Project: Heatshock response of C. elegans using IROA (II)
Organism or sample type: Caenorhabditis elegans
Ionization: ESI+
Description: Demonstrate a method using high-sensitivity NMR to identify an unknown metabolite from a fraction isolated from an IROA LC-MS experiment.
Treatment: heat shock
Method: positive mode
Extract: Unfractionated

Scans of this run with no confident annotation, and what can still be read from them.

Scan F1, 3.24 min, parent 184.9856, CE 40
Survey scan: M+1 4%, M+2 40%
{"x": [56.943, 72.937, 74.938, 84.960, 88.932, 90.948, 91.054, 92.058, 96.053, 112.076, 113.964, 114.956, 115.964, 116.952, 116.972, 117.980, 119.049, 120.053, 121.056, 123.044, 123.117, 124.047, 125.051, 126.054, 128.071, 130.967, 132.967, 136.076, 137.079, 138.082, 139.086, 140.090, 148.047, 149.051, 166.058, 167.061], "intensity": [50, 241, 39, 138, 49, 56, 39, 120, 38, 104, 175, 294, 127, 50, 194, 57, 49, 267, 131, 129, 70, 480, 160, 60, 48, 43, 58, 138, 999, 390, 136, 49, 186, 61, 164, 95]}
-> Unassigned.

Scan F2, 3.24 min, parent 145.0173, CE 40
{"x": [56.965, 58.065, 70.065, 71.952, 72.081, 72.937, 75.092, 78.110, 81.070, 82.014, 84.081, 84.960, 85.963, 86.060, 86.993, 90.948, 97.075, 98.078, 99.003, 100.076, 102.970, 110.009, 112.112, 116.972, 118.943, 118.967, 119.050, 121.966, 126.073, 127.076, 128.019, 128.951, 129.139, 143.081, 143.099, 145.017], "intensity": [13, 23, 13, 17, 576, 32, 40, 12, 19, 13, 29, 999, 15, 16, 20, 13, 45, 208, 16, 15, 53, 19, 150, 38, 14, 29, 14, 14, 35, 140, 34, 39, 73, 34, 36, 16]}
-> Not annotated. The spectrum may be mixed.

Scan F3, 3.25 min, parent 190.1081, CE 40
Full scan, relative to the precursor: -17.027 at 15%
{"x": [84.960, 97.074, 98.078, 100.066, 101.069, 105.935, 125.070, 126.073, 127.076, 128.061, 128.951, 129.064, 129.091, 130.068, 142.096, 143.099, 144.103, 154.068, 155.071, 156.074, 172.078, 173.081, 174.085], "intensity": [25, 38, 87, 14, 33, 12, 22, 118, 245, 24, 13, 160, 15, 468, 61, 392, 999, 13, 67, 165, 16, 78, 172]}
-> Precursor loses CH2O2 to 144.103. Low-mass fragments fit 173.081 C8H13O4+.
